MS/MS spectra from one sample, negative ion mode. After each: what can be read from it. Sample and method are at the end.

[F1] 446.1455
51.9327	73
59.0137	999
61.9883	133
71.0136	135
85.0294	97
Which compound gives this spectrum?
Best ion formula, uncertain: C22H24NO9-. Energy setting: 27.5.
Fragment ions: m/z 59.0137 C2H3O2-; m/z 71.0136 C3H3O2-; m/z 85.0294 C4H5O2-

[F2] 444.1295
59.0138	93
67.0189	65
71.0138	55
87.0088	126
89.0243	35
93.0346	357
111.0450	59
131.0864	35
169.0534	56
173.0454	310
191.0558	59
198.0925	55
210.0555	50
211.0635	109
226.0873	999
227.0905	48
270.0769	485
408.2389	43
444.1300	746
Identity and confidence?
Best ion formula, uncertain: C22H22NO9-. Energy setting: 27.5.
Fragment ions: m/z 59.0138 C2H3O2-; m/z 67.0189 C4H3O-; m/z 71.0138 C3H3O2-; m/z 87.0088 C3H3O3-; m/z 93.0346 C6H5O-; m/z 111.0450 C6H7O2-; m/z 173.0454 C7H9O5-; m/z 191.0558 C7H11O6-; m/z 198.0925 C13H12NO-; m/z 210.0555 C13H8NO2-; m/z 211.0635 C13H9NO2-•; m/z 226.0873 C14H12NO2-; m/z 270.0769 C15H12NO4- (C7H10O5 lost); m/z 444.1300 C22H22NO9- precursor

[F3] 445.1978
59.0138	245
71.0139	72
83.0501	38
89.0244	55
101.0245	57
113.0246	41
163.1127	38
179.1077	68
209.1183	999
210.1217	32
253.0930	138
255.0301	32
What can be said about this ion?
Fragments with one fitting formula: 101.0245 C4H5O3-, 89.0244 C3H5O3-, 71.0139 C3H3O2-, 59.0138 C2H3O2-. Energy setting: 27.5.

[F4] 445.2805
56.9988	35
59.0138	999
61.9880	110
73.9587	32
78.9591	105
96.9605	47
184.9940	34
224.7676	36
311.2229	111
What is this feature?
Best ion formula, uncertain: C23H41O8-. Energy setting: 27.5.
Fragment ions: m/z 59.0138 C2H3O2-; m/z 311.2229 C18H31O4- (C5H10O4 lost)

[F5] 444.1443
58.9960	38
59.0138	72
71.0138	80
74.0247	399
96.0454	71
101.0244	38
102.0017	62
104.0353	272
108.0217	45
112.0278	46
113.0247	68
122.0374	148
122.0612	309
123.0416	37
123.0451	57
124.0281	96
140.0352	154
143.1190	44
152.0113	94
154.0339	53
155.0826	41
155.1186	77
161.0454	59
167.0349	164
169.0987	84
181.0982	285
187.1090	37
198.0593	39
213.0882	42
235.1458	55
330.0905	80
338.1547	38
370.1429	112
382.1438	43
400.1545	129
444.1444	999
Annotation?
Tentative formulas, best first: C18H26N3O8S-, score 0.84; C21H23ClN5O4-, score 0.12. The first would be C18H27N3O8S as [M-H]-. Assuming C18H26N3O8S-: assigned ions: 400.1545 C17H26N3O6S-, 382.1438 C17H24N3O5S-, 338.1547 C16H24N3O3S-, 235.1458 C13H19N2O2-, 213.0882 C9H13N2O4-, 198.0593 C9H12NO2S-, 187.1090 C8H15N2O3-, 181.0982 C9H13N2O2-, 169.0987 C8H13N2O2-, 167.0349 C8H7O4-, 161.0454 C6H9O5-, 155.1186 C8H15N2O-, 155.0826 C7H11N2O2-, 154.0339 C7H8NOS-, 143.1190 C7H15N2O-, 140.0352 C6H6NO3-, 123.0451 C7H7O2-, 122.0612 C7H8NO-, 113.0247 C5H5O3-, 104.0353 C3H6NO3-, 102.0017 C3H4NOS-, 101.0244 C4H5O3-, 96.0454 C5H6NO-, 74.0247 C2H4NO2-, 71.0138 C3H3O2-, 59.0138 C2H3O2-, 58.9960 C2H3S-. Mass differences fit CO2 to 400.1545, C2H2O3 to 370.1429. Energy setting: 27.5.

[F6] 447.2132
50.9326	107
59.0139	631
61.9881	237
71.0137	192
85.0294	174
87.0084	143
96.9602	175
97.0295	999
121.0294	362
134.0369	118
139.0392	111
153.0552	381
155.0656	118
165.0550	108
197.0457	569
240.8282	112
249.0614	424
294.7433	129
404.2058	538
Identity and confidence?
Fragments with one fitting formula: 97.0295 C5H5O2-, 87.0084 C3H3O3-, 85.0294 C4H5O2-, 71.0137 C3H3O2-, 59.0139 C2H3O2-. Energy setting: 27.5.

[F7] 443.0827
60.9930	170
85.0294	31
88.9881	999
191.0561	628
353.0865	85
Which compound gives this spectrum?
Best ion formula, uncertain: C18H19O13-. Energy setting: 27.5.
Fragment ions: m/z 60.9930 CHO3-; m/z 88.9881 C2HO4-; m/z 191.0561 C7H11O6-

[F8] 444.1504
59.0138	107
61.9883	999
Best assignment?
Tentative formulas, best first: C19H26NO11-, score 0.79. Fragments with one fitting formula: 59.0138 C2H3O2-. Energy setting: 27.5.

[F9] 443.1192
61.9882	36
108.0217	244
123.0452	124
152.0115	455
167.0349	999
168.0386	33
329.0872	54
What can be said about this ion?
C19H23O12-; most likely C19H24O12 as [M-H]-. No structure assigned. Energy setting: 27.5.
Fragment ions: m/z 108.0217 C6H4O2-•; m/z 123.0452 C7H7O2-; m/z 152.0115 C7H4O4-•; m/z 167.0349 C8H7O4-; m/z 329.0872 C14H17O9- (C5H6O3 lost)

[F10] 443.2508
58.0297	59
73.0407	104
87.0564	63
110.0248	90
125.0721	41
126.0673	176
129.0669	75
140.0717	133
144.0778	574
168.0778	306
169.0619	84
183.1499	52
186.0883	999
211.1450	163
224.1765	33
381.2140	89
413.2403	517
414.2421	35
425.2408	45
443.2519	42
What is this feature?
Best ion formula, uncertain: C20H35N4O7-. Energy setting: 27.5.
Fragment ions: m/z 58.0297 C2H4NO-; m/z 73.0407 C2H5N2O-; m/z 87.0564 C3H7N2O-; m/z 110.0248 C5H4NO2-; m/z 125.0721 C6H9N2O-; m/z 126.0673 C5H8N3O-; m/z 129.0669 C5H9N2O2-; m/z 140.0717 C7H10NO2-; m/z 144.0778 C5H10N3O2-; m/z 168.0778 C7H10N3O2-; m/z 169.0619 C7H9N2O3-; m/z 183.1499 C10H19N2O-; m/z 186.0883 C7H12N3O3-; m/z 211.1450 C11H19N2O2-; m/z 381.2140 C18H29N4O5- (C2H6O2 lost); m/z 413.2403 C19H33N4O6- (CH2O lost); m/z 425.2408 C20H33N4O6- (H2O lost); m/z 443.2519 C20H35N4O7- precursor

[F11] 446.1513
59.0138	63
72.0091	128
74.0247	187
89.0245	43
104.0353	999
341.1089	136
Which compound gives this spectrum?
Best ion formula, uncertain: C15H28NO14-. Energy setting: 27.5.
Fragment ions: m/z 59.0138 C2H3O2-; m/z 72.0091 C2H2NO2-; m/z 74.0247 C2H4NO2-; m/z 89.0245 C3H5O3-; m/z 104.0353 C3H6NO3-; m/z 341.1089 C12H21O11- (C3H7NO3 lost)

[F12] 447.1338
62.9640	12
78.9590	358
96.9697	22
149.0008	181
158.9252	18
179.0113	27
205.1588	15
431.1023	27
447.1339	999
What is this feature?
Best ion formula, uncertain: C19H29O8P2-. Energy setting: 27.5.
Fragment ions: m/z 78.9590 O3P-; m/z 96.9697 H2O4P-; m/z 149.0008 C4H6O4P-; m/z 179.0113 C5H8O5P-; m/z 431.1023 C18H25O8P2- (CH4 lost); m/z 447.1339 C19H29O8P2- precursor
Possible structures for C19H30O8P2 [M-H]- (probability): CC(C)(C)c1ccc(OP2(=O)OCC3(COP(=O)(O)OC3)CO2)c(C(C)(C)C)c1 0.47; none of these 0.53

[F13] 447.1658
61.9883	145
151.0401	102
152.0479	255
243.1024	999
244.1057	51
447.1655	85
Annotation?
Best ion formula, uncertain: C23H27O9-. Energy setting: 27.5.
Fragment ions: m/z 151.0401 C8H7O3-; m/z 152.0479 C8H8O3-•; m/z 243.1024 C15H15O3-; m/z 447.1655 C23H27O9- precursor

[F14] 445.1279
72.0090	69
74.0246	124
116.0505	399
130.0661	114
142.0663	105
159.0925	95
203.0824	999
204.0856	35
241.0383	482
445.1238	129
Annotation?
Tentative formulas, best first: C18H25N2O9S-, score 0.33. Fragments with one fitting formula: 159.0925 C10H11N2-, 142.0663 C10H8N-, 130.0661 C9H8N-, 116.0505 C8H6N-, 74.0246 C2H4NO2-, 72.0090 C2H2NO2-. Energy setting: 27.5.

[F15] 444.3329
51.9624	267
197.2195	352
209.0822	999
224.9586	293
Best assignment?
Best ion formula, uncertain: C24H46NO6-. Energy setting: 27.5.
Fragment ions: m/z 209.0822 C11H13O4-

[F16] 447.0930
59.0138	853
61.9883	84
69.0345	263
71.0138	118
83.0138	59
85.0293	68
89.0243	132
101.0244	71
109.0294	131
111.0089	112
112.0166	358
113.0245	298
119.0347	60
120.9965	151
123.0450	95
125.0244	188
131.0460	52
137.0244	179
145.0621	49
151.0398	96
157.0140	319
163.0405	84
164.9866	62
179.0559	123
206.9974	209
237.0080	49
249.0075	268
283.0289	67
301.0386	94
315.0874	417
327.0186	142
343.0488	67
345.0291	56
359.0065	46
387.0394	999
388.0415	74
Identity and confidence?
Fragments with one fitting formula: 125.0244 C6H5O3-, 123.0450 C7H7O2-, 113.0245 C5H5O3-, 111.0089 C5H3O3-, 109.0294 C6H5O2-, 101.0244 C4H5O3-, 89.0243 C3H5O3-, 85.0293 C4H5O2-, 83.0138 C4H3O2-, 71.0138 C3H3O2-, 69.0345 C4H5O-, 59.0138 C2H3O2-. Possible markers: 113.0245 (hexuronic acid or hexose fragment). Energy setting: 27.5.

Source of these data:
Source given for the study: Stemona japonica
Mass spectrometer: Q Exactive
Data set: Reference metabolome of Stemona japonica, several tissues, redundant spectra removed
